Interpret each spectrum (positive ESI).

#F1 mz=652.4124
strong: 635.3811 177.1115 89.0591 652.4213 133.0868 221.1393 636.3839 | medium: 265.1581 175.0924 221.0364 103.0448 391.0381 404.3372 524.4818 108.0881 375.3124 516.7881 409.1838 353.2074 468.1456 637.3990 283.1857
Fragments with one fitting formula: 89.0591 C4H9O2+. Often a marker: 89.0591 (polyethylene glycol unit); isomers are possible. No confident formula. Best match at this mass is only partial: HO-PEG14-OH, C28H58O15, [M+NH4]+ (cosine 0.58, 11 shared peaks). Retention time: 86 s.

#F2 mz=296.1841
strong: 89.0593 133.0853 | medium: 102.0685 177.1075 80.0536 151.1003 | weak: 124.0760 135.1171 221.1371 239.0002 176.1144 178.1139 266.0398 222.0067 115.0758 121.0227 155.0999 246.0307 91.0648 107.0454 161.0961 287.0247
Fragments with one fitting formula: 135.1171 C10H15+, 124.0760 C7H10NO+, 115.0758 C6H11O2+, 89.0593 C4H9O2+. Often a marker: 89.0593 (polyethylene glycol unit); isomers are possible. Ranked ion formulas (unconfirmed): C16H26NO4+ (score 0.21, explains 38%). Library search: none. Retention time: 76 s.

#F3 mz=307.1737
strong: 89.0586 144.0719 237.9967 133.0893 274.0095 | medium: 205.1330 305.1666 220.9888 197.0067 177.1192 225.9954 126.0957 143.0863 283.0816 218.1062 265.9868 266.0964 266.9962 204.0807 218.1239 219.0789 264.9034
Fragments with one fitting formula: 89.0586 C4H9O2+. Often a marker: 89.0586 (polyethylene glycol unit); isomers are possible. No confident formula. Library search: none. Retention time: 78 s.

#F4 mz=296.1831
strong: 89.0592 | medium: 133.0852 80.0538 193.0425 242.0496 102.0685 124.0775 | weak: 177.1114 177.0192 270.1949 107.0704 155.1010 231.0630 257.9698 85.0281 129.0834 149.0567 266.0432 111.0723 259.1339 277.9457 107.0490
Assigned ions: 149.0567 C7H10NaO2+, 107.0704 C4H11O3+, 85.0281 C4H5O2+. Best ion formula, uncertain: C14H27NNaO4+. Retention time: 73 s.

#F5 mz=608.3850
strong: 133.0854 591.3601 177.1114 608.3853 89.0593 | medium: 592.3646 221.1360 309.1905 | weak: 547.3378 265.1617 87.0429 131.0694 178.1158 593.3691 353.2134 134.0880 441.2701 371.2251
Fragments: 591.3601 C26H55O14+, 133.0854 C6H13O3+. [M+NH4]+ of C26H54O14, probably HO-PEG13-OH, OCCOCCOCCOCCOCCOCCOCCOCCOCCOCCOCCOCCOCCO. Retention time: 75 s.
Candidates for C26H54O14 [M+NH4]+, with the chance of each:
  86% HO-PEG13-OH, OCCOCCOCCOCCOCCOCCOCCOCCOCCOCCOCCOCCOCCO
  14% something else

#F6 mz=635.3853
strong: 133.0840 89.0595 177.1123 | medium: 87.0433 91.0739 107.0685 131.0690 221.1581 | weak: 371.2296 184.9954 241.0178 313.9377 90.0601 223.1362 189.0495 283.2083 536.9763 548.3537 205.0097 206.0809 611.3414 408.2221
Best ion formula, uncertain: C28H59O15+. This scan alone may not settle the call. Retention time: 86 s.

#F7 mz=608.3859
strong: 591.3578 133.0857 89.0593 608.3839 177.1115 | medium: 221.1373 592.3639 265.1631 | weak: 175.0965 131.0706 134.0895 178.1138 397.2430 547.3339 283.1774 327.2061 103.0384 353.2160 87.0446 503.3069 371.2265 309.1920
Mass differences fit NH3 to 591.3578. [M+NH4]+ of C26H54O14, probably HO-PEG13-OH, OCCOCCOCCOCCOCCOCCOCCOCCOCCOCCOCCOCCOCCO. Retention time: 77 s.
Candidates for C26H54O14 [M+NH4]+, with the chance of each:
  86% HO-PEG13-OH, OCCOCCOCCOCCOCCOCCOCCOCCOCCOCCOCCOCCOCCO
  14% something else

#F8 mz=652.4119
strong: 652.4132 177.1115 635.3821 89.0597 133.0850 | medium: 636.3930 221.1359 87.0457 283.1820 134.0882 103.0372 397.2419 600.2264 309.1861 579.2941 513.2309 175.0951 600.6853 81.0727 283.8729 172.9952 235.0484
Mass differences fit NH3 to 635.3821. Main product ions: 635.3821 C28H59O15+, 177.1115 C8H17O4+, 133.0850 C6H13O3+, 89.0597 C4H9O2+. [M+NH4]+ of C28H58O15, probably HO-PEG14-OH, OCCOCCOCCOCCOCCOCCOCCOCCOCCOCCOCCOCCOCCOCCO. Retention time: 87 s.
Candidates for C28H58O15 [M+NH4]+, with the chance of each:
  85% HO-PEG14-OH, OCCOCCOCCOCCOCCOCCOCCOCCOCCOCCOCCOCCOCCOCCO
  15% something else

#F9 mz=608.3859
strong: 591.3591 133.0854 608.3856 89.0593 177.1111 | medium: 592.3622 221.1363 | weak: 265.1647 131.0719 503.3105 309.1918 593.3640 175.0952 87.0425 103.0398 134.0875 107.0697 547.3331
Mass differences fit NH3 to 591.3591. [M+NH4]+ of C26H54O14, probably HO-PEG13-OH, OCCOCCOCCOCCOCCOCCOCCOCCOCCOCCOCCOCCOCCO. Retention time: 77 s.
Candidates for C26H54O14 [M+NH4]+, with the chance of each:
  86% HO-PEG13-OH, OCCOCCOCCOCCOCCOCCOCCOCCOCCOCCOCCOCCOCCO
  14% something else

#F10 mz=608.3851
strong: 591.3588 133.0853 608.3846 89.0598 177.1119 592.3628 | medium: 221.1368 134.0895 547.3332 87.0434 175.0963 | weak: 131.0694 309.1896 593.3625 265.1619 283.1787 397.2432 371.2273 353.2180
Mass differences fit NH3 to 591.3588. [M+NH4]+ of C26H54O14, probably HO-PEG13-OH, OCCOCCOCCOCCOCCOCCOCCOCCOCCOCCOCCOCCOCCO. Retention time: 76 s.
Candidates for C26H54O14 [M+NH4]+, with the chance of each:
  86% HO-PEG13-OH, OCCOCCOCCOCCOCCOCCOCCOCCOCCOCCOCCOCCOCCO
  14% something else

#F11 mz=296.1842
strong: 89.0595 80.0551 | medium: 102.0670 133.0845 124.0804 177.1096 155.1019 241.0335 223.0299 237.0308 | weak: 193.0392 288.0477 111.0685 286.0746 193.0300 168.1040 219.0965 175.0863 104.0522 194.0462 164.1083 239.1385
Fragments with one fitting formula: 89.0595 C4H9O2+. Often a marker: 89.0595 (polyethylene glycol unit); isomers are possible. No confident formula. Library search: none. Retention time: 74 s.

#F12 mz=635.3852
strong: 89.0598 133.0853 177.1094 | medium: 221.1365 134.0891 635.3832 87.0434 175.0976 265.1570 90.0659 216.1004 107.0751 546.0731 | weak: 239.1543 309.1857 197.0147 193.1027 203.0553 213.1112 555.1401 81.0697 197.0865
[M+H]+ of C28H58O15, probably HO-PEG14-OH, OCCOCCOCCOCCOCCOCCOCCOCCOCCOCCOCCOCCOCCOCCO. This scan alone may not settle the call. Retention time: 87 s.
Candidates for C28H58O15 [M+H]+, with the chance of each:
  79% HO-PEG14-OH, OCCOCCOCCOCCOCCOCCOCCOCCOCCOCCOCCOCCOCCOCCO
  4% COC(COCCO)COCC(COCC(COCC(COCC(COCC(COCCO)OC)OC)OC)OC)OC
  17% something else

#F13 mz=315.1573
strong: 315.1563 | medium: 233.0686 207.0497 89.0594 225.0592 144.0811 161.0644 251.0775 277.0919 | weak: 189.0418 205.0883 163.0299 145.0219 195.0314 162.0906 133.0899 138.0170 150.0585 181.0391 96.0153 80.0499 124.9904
Fragments with one fitting formula: 144.0811 C10H10N+, 89.0594 C4H9O2+, 80.0499 C5H6N+. Often a marker: 89.0594 (polyethylene glycol unit); isomers are possible. No confident formula. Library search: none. Retention time: 73 s.

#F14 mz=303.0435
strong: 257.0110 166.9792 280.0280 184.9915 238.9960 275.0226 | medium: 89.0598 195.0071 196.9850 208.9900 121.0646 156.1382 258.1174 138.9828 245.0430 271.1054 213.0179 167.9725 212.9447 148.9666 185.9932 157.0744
Fragments with one fitting formula: 121.0646 C8H9O+, 89.0598 C4H9O2+. Often a marker: 89.0598 (polyethylene glycol unit); isomers are possible. No confident formula. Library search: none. Retention time: 80 s.

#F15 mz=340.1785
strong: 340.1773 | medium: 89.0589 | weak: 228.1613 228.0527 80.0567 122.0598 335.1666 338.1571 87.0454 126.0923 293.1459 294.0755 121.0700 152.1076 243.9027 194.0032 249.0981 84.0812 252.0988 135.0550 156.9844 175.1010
Fragments with one fitting formula: 122.0598 C7H8NO+, 89.0589 C4H9O2+, 84.0812 C5H10N+. Often a marker: 89.0589 (polyethylene glycol unit), 84.0812 (lysine or pipecolate immonium); isomers are possible. No confident formula. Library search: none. Retention time: 85 s.

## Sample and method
Source: Homo sapiens
Acquired on: maXis
Preparation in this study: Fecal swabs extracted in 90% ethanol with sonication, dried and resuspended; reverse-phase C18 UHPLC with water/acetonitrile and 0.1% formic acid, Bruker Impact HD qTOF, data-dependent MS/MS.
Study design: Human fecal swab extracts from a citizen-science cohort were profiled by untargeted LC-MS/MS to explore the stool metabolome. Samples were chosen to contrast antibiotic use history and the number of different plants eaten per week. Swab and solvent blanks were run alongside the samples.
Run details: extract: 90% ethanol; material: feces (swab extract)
Study: AMG 500 09202016
MassIVE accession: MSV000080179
